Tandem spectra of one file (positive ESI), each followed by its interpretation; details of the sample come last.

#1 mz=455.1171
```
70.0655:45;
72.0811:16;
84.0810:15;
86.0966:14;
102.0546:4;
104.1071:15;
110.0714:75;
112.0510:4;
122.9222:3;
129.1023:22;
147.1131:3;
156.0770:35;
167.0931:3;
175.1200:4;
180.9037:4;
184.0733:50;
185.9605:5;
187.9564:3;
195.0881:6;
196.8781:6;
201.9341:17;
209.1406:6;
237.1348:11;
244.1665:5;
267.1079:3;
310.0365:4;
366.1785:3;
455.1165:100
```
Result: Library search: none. Tentative formulas, best first: C14H24N4O11P+, score 0.53. Top candidate: [M+H]+ of C14H23N4O11P. If C14H24N4O11P+: peaks explained: 267.1079 C10H19O8+, 244.1665 C11H22N3O3+, 237.1348 C11H17N4O2+, 195.0881 C8H11N4O2+, 184.0733 C5H15NO4P+, 175.1200 C6H15N4O2+, 167.0931 C7H11N4O+, 156.0770 C6H10N3O2+, 147.1131 C6H15N2O2+, 129.1023 C6H13N2O+, 112.0510 C4H6N3O+, 110.0714 C5H8N3+, 104.1071 C5H14NO+, 102.0546 C4H8NO2+, 86.0966 C5H12N+, 84.0810 C5H10N+, 72.0811 C4H10N+, 70.0655 C4H8N+. It comes off at 0.3 min.

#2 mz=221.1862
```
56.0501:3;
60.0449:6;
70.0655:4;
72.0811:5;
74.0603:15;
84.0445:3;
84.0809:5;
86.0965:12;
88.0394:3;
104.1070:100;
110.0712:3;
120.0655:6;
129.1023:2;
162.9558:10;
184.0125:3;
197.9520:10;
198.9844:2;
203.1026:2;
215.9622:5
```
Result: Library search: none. Tentative formulas, best first: C10H25N2O3+, score 0.31. By mass alone: 120.0655 C4H10NO3+, 104.1070 C5H14NO+, 86.0965 C5H12N+, 74.0603 C3H8NO+, 60.0449 C2H6NO+. Often a marker: 104.1070 (choline); isomers are possible. It comes off at 0.3 min.

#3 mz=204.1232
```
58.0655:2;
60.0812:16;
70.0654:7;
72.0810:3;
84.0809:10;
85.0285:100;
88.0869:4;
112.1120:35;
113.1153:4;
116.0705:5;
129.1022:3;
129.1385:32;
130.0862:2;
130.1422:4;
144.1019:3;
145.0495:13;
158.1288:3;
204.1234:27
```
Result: Tentatively Acetylcarnitine, CC(=O)OC(CC(=O)O)C[N+](C)(C)C or a related isomer (C9H18NO4, [M]+). It comes off at 0.3 min.
Peak formulas, by exact mass: 204.1234: C9H18NO4+ precursor | 145.0495: C6H9O4+ (C3H9N lost) | 116.0705: C5H10NO2+ (C4H8O2 lost) | 112.1120: C7H14N+ (C2H4O4 lost) | 85.0285: C4H5O2+ | 84.0809: C5H10N+ | 70.0654: C4H8N+ | 60.0812: C3H10N+
Structure candidates for C9H18NO4 [M+H]+, most likely first: Acetylcarnitine, CC(=O)OC(CC(=O)O)C[N+](C)(C)C: 30% | other: 70%

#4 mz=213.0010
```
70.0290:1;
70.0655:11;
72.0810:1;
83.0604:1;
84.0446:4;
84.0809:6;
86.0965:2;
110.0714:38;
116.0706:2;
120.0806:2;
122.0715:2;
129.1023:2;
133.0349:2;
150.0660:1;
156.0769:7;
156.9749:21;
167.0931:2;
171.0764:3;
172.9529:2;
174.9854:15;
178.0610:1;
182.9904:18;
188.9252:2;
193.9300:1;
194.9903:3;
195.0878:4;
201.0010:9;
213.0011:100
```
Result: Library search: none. No formula scored well. Neutral losses: CH2O to 182.9904. It comes off at 0.3 min.

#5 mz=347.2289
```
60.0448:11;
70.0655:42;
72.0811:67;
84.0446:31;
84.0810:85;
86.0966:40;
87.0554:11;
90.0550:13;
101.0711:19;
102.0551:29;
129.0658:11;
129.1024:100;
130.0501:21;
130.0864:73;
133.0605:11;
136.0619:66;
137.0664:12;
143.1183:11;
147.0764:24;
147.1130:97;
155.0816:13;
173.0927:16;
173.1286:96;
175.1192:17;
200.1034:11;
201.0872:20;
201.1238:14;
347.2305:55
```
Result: Tentatively serylisoleucyllysine, CCC(C)C(NC(=O)C(N)CO)C(=O)NC(CCCCN)C(=O)O or a related isomer (C15H30N4O5, [M+H]+). It comes off at 0.3 min.
Peak formulas, by exact mass: 347.2305: C15H31N4O5+ precursor | 201.1238: C9H17N2O3+ | 201.0872: C8H13N2O4+ | 200.1034: C8H14N3O3+ | 175.1192: C6H15N4O2+ | 173.1286: C8H17N2O2+ | 173.0927: C7H13N2O3+ | 155.0816: C7H11N2O2+ | 147.1130: C6H15N2O2+ | 147.0764: C5H11N2O3+ | 143.1183: C7H15N2O+ | 133.0605: C4H9N2O3+ | 130.0864: C6H12NO2+ | 130.0501: C5H8NO3+ | 129.1024: C6H13N2O+ | 129.0658: C5H9N2O2+ | 102.0551: C4H8NO2+ | 101.0711: C4H9N2O+ | 90.0550: C3H8NO2+ | 87.0554: C3H7N2O+ | 86.0966: C5H12N+ | 84.0810: C5H10N+ | 84.0446: C4H6NO+ | 72.0811: C4H10N+ | 70.0655: C4H8N+ | 60.0448: C2H6NO+
Structure candidates for C15H30N4O5 [M+H]+, most likely first: isoleucylseryllysine, CCC(C)C(N)C(=O)NC(CO)C(=O)NC(CCCCN)C(=O)O: 13% | Leu-Ser-Lys, CC(C)CC(N)C(=O)NC(CO)C(=O)NC(CCCCN)C(=O)O: 9% | serylisoleucyllysine, CCC(C)C(NC(=O)C(N)CO)C(=O)NC(CCCCN)C(=O)O: 6% | serylleucyllysine, CC(C)CC(NC(=O)C(N)CO)C(=O)NC(CCCCN)C(=O)O: 5% | other: 67%

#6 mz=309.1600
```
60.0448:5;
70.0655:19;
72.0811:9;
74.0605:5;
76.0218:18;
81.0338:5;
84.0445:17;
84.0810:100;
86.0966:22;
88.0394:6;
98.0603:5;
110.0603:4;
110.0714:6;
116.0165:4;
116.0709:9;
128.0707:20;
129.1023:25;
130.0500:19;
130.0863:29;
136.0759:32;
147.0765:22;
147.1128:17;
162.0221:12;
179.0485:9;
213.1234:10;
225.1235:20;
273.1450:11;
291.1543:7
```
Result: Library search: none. Tentative formulas, best first: C19H21N2O2+, score 0.65. Top candidate: [M+H]+ of C19H20N2O2. If C19H21N2O2+: peaks explained: 179.0485 C13H7O+, 136.0759 C8H10NO+, 130.0863 C6H12NO2+, 129.1023 C6H13N2O+, 128.0707 C6H10NO2+, 116.0709 C5H10NO2+, 110.0603 C6H8NO+, 98.0603 C5H8NO+, 88.0394 C3H6NO2+, 86.0966 C5H12N+, 84.0810 C5H10N+, 84.0445 C4H6NO+, 81.0338 C5H5O+, 74.0605 C3H8NO+, 72.0811 C4H10N+, 70.0655 C4H8N+, 60.0448 C2H6NO+. It comes off at 0.3 min.

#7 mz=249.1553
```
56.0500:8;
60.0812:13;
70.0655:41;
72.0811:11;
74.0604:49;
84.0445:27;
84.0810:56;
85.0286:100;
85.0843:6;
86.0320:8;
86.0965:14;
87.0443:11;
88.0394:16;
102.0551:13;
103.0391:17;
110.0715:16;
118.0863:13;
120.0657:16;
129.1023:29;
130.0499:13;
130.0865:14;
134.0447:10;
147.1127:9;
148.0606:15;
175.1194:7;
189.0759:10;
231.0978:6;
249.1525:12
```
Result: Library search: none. Tentative formulas, best first: C9H21N4O4+, score 0.23. By mass alone: 148.0606 C5H10NO4+, 147.1127 C6H15N2O2+, 130.0865 C6H12NO2+, 130.0499 C5H8NO3+, 129.1023 C6H13N2O+, 120.0657 C4H10NO3+, 118.0863 C5H12NO2+, 102.0551 C4H8NO2+, 88.0394 C3H6NO2+, 86.0965 C5H12N+, 84.0810 C5H10N+, 84.0445 C4H6NO+, 74.0604 C3H8NO+, 72.0811 C4H10N+, 70.0655 C4H8N+, 60.0812 C3H10N+, 56.0500 C3H6N+. Often a marker: 84.0810 (lysine or pipecolate immonium), 84.0445 (glutamate or glutamine fragment), 70.0655 (proline immonium); isomers are possible. It comes off at 0.3 min.

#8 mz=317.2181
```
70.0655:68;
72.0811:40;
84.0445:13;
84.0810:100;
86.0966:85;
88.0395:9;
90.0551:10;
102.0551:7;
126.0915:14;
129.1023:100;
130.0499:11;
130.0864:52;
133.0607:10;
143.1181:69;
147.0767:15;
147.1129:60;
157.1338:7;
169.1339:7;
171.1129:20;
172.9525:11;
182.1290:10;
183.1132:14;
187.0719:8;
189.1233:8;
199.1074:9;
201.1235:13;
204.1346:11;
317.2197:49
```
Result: Tentatively isoleucylglycyllysine, CCC(C)C(N)C(=O)NCC(=O)NC(CCCCN)C(=O)O or a related isomer (C14H28N4O4, [M+H]+). Likely class: Polypeptides. It comes off at 0.3 min.
Peak formulas, by exact mass: 317.2197: C14H29N4O4+ precursor | 204.1346: C8H18N3O3+ | 201.1235: C9H17N2O3+ | 199.1074: C9H15N2O3+ | 189.1233: C8H17N2O3+ | 187.0719: C7H11N2O4+ | 183.1132: C9H15N2O2+ | 182.1290: C9H16N3O+ | 171.1129: C8H15N2O2+ | 169.1339: C9H17N2O+ | 157.1338: C8H17N2O+ | 147.1129: C6H15N2O2+ | 147.0767: C5H11N2O3+ | 143.1181: C7H15N2O+ | 133.0607: C4H9N2O3+ | 130.0864: C6H12NO2+ | 130.0499: C5H8NO3+ | 129.1023: C6H13N2O+ | 126.0915: C7H12NO+ | 102.0551: C4H8NO2+ | 90.0551: C3H8NO2+ | 88.0395: C3H6NO2+ | 86.0966: C5H12N+ | 84.0810: C5H10N+ | 84.0445: C4H6NO+ | 72.0811: C4H10N+ | 70.0655: C4H8N+
Structure candidates for C14H28N4O4 [M+H]+, most likely first: leucylglycyllysine, CC(C)CC(N)C(=O)NCC(=O)NC(CCCCN)C(=O)O: 9% | isoleucylglycyllysine, CCC(C)C(N)C(=O)NCC(=O)NC(CCCCN)C(=O)O: 7% | glycylisoleucyllysine, CCC(C)C(NC(=O)CN)C(=O)NC(CCCCN)C(=O)O: 4% | other: 80%

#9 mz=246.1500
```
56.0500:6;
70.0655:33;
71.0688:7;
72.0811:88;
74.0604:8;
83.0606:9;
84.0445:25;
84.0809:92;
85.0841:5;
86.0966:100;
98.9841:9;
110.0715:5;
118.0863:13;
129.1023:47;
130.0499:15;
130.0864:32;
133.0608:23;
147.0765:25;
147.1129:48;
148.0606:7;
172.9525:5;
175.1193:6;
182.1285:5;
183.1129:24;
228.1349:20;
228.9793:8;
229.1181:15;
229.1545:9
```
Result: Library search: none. No formula scored well. By mass alone: 110.0715 C5H8N3+, 86.0966 C5H12N+, 84.0809 C5H10N+, 84.0445 C4H6NO+, 83.0606 C4H7N2+, 74.0604 C3H8NO+, 72.0811 C4H10N+, 70.0655 C4H8N+, 56.0500 C3H6N+. Often a marker: 86.0966 (leucine or isoleucine immonium), 84.0809 (lysine or pipecolate immonium), 84.0445 (glutamate or glutamine fragment); isomers are possible. It comes off at 0.3 min.

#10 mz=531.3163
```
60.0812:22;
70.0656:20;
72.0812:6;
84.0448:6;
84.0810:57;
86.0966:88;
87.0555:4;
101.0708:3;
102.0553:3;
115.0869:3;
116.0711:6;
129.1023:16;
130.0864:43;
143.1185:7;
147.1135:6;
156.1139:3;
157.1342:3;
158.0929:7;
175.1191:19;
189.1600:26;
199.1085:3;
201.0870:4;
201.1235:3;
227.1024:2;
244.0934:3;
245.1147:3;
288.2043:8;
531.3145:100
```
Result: Ion formula probably C23H43N6O8+. This spectrum alone may not be enough to confirm it. It comes off at 0.3 min.
Peak formulas, by exact mass: 531.3145: C23H43N6O8+ precursor | 288.2043: C12H26N5O3+ | 201.0870: C8H13N2O4+ | 189.1600: C9H21N2O2+ | 175.1191: C6H15N4O2+ | 158.0929: C6H12N3O2+ | 147.1135: C6H15N2O2+ | 143.1185: C7H15N2O+ | 130.0864: C6H12NO2+ | 129.1023: C6H13N2O+ | 116.0711: C5H10NO2+ | 87.0555: C3H7N2O+ | 86.0966: C5H12N+ | 84.0810: C5H10N+ | 84.0448: C4H6NO+ | 72.0812: C4H10N+ | 70.0656: C4H8N+ | 60.0812: C3H10N+

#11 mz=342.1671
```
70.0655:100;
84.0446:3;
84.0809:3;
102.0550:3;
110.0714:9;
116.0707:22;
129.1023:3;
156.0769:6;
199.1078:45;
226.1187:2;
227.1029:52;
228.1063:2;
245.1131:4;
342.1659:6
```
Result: [M+H]+ of C15H23N3O6; probably Pro-Glu-Pro, O=C(O)CCC(NC(=O)C1CCCN1)C(=O)N1CCCC1C(=O)O or a near isomer. Likely class: Polypeptides. It comes off at 0.4 min.
Peak formulas, by exact mass: 342.1659: C15H24N3O6+ precursor | 245.1131: C10H17N2O5+ (C5H7NO lost) | 227.1029: C10H15N2O4+ | 199.1078: C9H15N2O3+ | 156.0769: C6H10N3O2+ | 116.0707: C5H10NO2+ | 110.0714: C5H8N3+ | 70.0655: C4H8N+
Structure candidates for C15H23N3O6 [M+H]+, most likely first: Pro-Glu-Pro, O=C(O)CCC(NC(=O)C1CCCN1)C(=O)N1CCCC1C(=O)O: 73% | other: 27%

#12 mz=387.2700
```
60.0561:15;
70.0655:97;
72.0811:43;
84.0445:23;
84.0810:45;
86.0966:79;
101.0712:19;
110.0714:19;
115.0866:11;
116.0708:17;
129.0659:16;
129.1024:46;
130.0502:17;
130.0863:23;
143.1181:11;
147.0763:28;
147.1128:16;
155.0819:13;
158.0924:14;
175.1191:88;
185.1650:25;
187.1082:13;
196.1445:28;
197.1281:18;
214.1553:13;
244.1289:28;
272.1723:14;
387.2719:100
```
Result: Tentatively isoleucylvalylarginine, CCC(C)C(N)C(=O)NC(C(=O)NC(CCCN=C(N)N)C(=O)O)C(C)C or a related isomer (C17H34N6O4, [M+H]+). Likely class: Polypeptides. It comes off at 0.4 min.
Peak formulas, by exact mass: 387.2719: C17H35N6O4+ precursor | 272.1723: C11H22N5O3+ | 244.1289: C10H18N3O4+ | 214.1553: C10H20N3O2+ | 197.1281: C10H17N2O2+ | 196.1445: C10H18N3O+ | 187.1082: C8H15N2O3+ | 185.1650: C10H21N2O+ | 175.1191: C6H15N4O2+ | 158.0924: C6H12N3O2+ | 155.0819: C7H11N2O2+ | 147.1128: C6H15N2O2+ | 147.0763: C5H11N2O3+ | 143.1181: C7H15N2O+ | 130.0863: C6H12NO2+ | 130.0502: C5H8NO3+ | 129.1024: C6H13N2O+ | 129.0659: C5H9N2O2+ | 116.0708: C5H10NO2+ | 115.0866: C5H11N2O+ | 110.0714: C5H8N3+ | 101.0712: C4H9N2O+ | 86.0966: C5H12N+ | 84.0810: C5H10N+ | 84.0445: C4H6NO+ | 72.0811: C4H10N+ | 70.0655: C4H8N+
Structure candidates for C17H34N6O4 [M+H]+, most likely first: isoleucylvalylarginine, CCC(C)C(N)C(=O)NC(C(=O)NC(CCCN=C(N)N)C(=O)O)C(C)C: 19% | leucylvalylarginine, CC(C)CC(N)C(=O)NC(C(=O)NC(CCCNC(=N)N)C(=O)O)C(C)C: 8% | valylleucylarginine, CC(C)CC(NC(=O)C(N)C(C)C)C(=O)NC(CCCN=C(N)N)C(=O)O: 5% | VIR, CCC(C)C(NC(=O)C(N)C(C)C)C(=O)NC(CCCN=C(N)N)C(=O)O: 5% | other: 63%

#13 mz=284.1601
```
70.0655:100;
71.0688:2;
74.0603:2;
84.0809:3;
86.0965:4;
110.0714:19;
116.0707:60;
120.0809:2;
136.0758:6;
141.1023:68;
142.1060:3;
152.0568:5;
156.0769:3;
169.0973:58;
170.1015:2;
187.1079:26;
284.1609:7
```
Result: Tentatively Pro-Ala-Pro, CC(NC(=O)C1CCCN1)C(=O)N1CCCC1C(=O)O or a related isomer (C13H21N3O4, [M+H]+). Likely class: Polypeptides. It comes off at 0.4 min.
Peak formulas, by exact mass: 284.1609: C13H22N3O4+ precursor | 187.1079: C8H15N2O3+ (C5H7NO lost) | 169.0973: C8H13N2O2+ | 141.1023: C7H13N2O+ | 136.0758: C8H10NO+ | 116.0707: C5H10NO2+ | 110.0714: C5H8N3+ | 86.0965: C5H12N+ | 70.0655: C4H8N+
Structure candidates for C13H21N3O4 [M+H]+, most likely first: Pro-Ala-Pro, CC(NC(=O)C1CCCN1)C(=O)N1CCCC1C(=O)O: 66% | other: 34%

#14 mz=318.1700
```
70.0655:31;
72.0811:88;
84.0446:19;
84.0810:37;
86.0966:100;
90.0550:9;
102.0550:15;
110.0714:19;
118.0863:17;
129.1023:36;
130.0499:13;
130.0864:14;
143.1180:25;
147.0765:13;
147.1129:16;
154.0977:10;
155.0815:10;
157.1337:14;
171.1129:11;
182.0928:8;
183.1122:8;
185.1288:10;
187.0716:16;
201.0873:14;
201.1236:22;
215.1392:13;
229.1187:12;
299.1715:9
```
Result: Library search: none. No formula scored well. By mass alone: 171.1129 C8H15N2O2+, 157.1337 C8H17N2O+, 155.0815 C7H11N2O2+, 154.0977 C7H12N3O+, 147.1129 C6H15N2O2+, 143.1180 C7H15N2O+, 130.0864 C6H12NO2+, 130.0499 C5H8NO3+, 129.1023 C6H13N2O+, 118.0863 C5H12NO2+, 110.0714 C5H8N3+, 102.0550 C4H8NO2+, 90.0550 C3H8NO2+, 86.0966 C5H12N+, 84.0810 C5H10N+, 84.0446 C4H6NO+, 72.0811 C4H10N+, 70.0655 C4H8N+. Often a marker: 110.0714 (histidine immonium), 86.0966 (leucine or isoleucine immonium), 84.0810 (lysine or pipecolate immonium); isomers are possible. It comes off at 0.4 min.

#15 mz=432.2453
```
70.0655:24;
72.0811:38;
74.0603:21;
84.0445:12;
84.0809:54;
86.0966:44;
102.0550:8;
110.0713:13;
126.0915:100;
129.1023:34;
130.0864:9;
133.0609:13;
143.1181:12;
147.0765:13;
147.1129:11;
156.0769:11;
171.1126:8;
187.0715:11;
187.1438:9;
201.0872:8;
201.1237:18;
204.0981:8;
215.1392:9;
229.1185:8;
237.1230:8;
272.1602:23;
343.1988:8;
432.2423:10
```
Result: Ion formula probably C18H34N5O7+. It comes off at 0.4 min.
Peak formulas, by exact mass: 432.2423: C18H34N5O7+ precursor | 343.1988: C15H27N4O5+ (C3H7NO2 lost) | 272.1602: C12H22N3O4+ | 237.1230: C12H17N2O3+ | 229.1185: C10H17N2O4+ | 215.1392: C10H19N2O3+ | 204.0981: C7H14N3O4+ | 201.1237: C9H17N2O3+ | 201.0872: C8H13N2O4+ | 187.1438: C9H19N2O2+ | 187.0715: C7H11N2O4+ | 171.1126: C8H15N2O2+ | 156.0769: C6H10N3O2+ | 147.1129: C6H15N2O2+ | 147.0765: C5H11N2O3+ | 143.1181: C7H15N2O+ | 133.0609: C4H9N2O3+ | 130.0864: C6H12NO2+ | 129.1023: C6H13N2O+ | 126.0915: C7H12NO+ | 110.0713: C5H8N3+ | 102.0550: C4H8NO2+ | 86.0966: C5H12N+ | 84.0809: C5H10N+ | 84.0445: C4H6NO+ | 74.0603: C3H8NO+ | 72.0811: C4H10N+ | 70.0655: C4H8N+

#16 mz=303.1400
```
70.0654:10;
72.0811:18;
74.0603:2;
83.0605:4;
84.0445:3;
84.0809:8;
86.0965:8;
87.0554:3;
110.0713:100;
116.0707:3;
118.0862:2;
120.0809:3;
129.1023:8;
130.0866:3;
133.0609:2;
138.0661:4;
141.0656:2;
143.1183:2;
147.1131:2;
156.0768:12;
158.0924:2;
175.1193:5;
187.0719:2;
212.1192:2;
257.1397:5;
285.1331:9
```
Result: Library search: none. Tentative formulas, best first: C10H19N6O5+, score 0.39. By mass alone: 156.0768 C6H10N3O2+, 110.0713 C5H8N3+, 86.0965 C5H12N+, 84.0809 C5H10N+, 72.0811 C4H10N+, 70.0654 C4H8N+. Often a marker: 110.0713 (histidine immonium); isomers are possible. It comes off at 0.4 min.

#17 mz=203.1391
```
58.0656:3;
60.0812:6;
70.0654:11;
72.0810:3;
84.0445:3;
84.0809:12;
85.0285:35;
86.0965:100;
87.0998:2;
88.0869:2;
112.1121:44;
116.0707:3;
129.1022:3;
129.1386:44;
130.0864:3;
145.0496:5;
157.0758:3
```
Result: Ion C9H19N2O3+, likely [M+H]+ of C9H18N2O3; structure open. Likely class: Carboxylic acids and derivatives. It comes off at 0.4 min.
Peak formulas, by exact mass: 129.1386: C7H17N2+ (C2H2O3 lost) | 112.1121: C7H14N+ (C2H5NO3 lost) | 86.0965: C5H12N+ | 85.0285: C4H5O2+ | 84.0809: C5H10N+ | 70.0654: C4H8N+ | 60.0812: C3H10N+

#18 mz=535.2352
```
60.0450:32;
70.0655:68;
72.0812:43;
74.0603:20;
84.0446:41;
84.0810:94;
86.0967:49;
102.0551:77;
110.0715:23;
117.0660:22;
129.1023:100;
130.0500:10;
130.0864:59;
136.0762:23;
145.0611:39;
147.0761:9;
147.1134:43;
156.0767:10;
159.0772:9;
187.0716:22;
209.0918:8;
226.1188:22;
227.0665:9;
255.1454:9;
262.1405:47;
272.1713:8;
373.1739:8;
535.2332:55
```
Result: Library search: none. No formula scored well. By mass alone: 156.0767 C6H10N3O2+, 147.1134 C6H15N2O2+, 147.0761 C5H11N2O3+, 145.0611 C5H9N2O3+, 136.0762 C8H10NO+, 130.0864 C6H12NO2+, 130.0500 C5H8NO3+, 129.1023 C6H13N2O+, 117.0660 C4H9N2O2+, 110.0715 C5H8N3+, 102.0551 C4H8NO2+, 86.0967 C5H12N+, 84.0810 C5H10N+, 84.0446 C4H6NO+, 74.0603 C3H8NO+, 72.0812 C4H10N+, 70.0655 C4H8N+, 60.0450 C2H6NO+. Often a marker: 136.0762 (tyrosine immonium), 110.0715 (histidine immonium), 86.0967 (leucine or isoleucine immonium); isomers are possible. It comes off at 0.4 min.

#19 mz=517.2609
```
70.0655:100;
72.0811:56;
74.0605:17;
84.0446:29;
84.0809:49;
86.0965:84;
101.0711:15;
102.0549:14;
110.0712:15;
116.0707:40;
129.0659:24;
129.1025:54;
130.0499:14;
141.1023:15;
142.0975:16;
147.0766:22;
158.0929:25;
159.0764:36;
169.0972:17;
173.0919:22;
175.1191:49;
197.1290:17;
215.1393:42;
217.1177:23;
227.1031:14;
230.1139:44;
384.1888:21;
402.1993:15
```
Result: Ion C21H37N6O9+, likely [M+H]+ of C21H36N6O9; structure open. Likely class: Polypeptides. This scan alone may not settle the call. It comes off at 0.4 min.
Peak formulas, by exact mass: 402.1993: C16H28N5O7+ | 384.1888: C16H26N5O6+ | 230.1139: C9H16N3O4+ | 227.1031: C10H15N2O4+ | 217.1177: C9H17N2O4+ | 215.1393: C10H19N2O3+ | 197.1290: C10H17N2O2+ | 175.1191: C6H15N4O2+ | 173.0919: C7H13N2O3+ | 169.0972: C8H13N2O2+ | 159.0764: C6H11N2O3+ | 158.0929: C6H12N3O2+ | 147.0766: C5H11N2O3+ | 142.0975: C6H12N3O+ | 141.1023: C7H13N2O+ | 130.0499: C5H8NO3+ | 129.1025: C6H13N2O+ | 129.0659: C5H9N2O2+ | 116.0707: C5H10NO2+ | 110.0712: C5H8N3+ | 102.0549: C4H8NO2+ | 101.0711: C4H9N2O+ | 86.0965: C5H12N+ | 84.0809: C5H10N+ | 84.0446: C4H6NO+ | 74.0605: C3H8NO+ | 72.0811: C4H10N+ | 70.0655: C4H8N+
Structure candidates for C21H36N6O9 [M+H]+, most likely first: CC(C)C(NC(=O)C(N)CO)C(=O)NC(CC(N)=O)C(=O)N1CCCC1C(=O)NC(C(=O)O)C(C)O (in silico): 11% | other: 89%

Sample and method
Organism: Mus musculus
Instrument: Q Exactive
Preparation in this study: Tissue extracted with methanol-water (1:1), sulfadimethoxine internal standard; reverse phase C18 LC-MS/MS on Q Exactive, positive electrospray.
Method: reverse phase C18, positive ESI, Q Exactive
Extract: methanol-water (1:1)
Material: ileum
Dataset: ABX 3D Mouse Plates 1-16
Keywords: 3DMouse
Repository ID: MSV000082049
